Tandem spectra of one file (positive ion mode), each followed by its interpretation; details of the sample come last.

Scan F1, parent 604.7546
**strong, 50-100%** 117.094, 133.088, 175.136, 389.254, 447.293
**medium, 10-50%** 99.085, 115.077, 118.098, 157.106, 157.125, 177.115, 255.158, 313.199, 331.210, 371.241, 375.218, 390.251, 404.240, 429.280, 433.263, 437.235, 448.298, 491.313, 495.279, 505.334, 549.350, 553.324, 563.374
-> No confident formula. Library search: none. Eluted at 8.7 min.

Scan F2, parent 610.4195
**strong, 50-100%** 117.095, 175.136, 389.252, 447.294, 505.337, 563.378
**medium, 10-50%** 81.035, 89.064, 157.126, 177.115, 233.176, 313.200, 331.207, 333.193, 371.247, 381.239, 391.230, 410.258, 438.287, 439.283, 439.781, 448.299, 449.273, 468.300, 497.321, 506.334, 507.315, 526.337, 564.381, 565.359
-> Losses from the precursor: C2H7N to 565.359. No confident formula. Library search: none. Eluted at 9.6 min.

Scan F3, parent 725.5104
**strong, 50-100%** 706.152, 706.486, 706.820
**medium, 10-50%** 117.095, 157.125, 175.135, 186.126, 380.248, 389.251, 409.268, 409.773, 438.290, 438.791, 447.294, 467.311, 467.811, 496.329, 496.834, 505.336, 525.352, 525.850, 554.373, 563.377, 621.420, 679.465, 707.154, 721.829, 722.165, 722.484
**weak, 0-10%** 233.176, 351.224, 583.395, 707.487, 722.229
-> Losses from the precursor: C2H6O to 679.465. No confident formula. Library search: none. Eluted at 11.6 min.

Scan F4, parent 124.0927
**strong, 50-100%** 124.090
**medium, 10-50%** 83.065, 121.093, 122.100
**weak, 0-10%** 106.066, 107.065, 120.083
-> Losses from the precursor: NH3 to 107.065. No confident formula. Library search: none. Eluted at 12.2 min.

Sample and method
Organism: Mus musculus
Acquired on: impact
Sample metadata: method: LC-MS C18 positive ESI, maXis Impact; material: feces; extract: 50% methanol; infection phase: post; time: day 10 post-infection; treatment: Trypanosoma cruzi infection (CL+Luc); health: Chagas disease (infected); latitude and longitude as deposited: 32.84 N, 117.26 W
Tags: Chagas, fecal, Trypanosoma cruzi
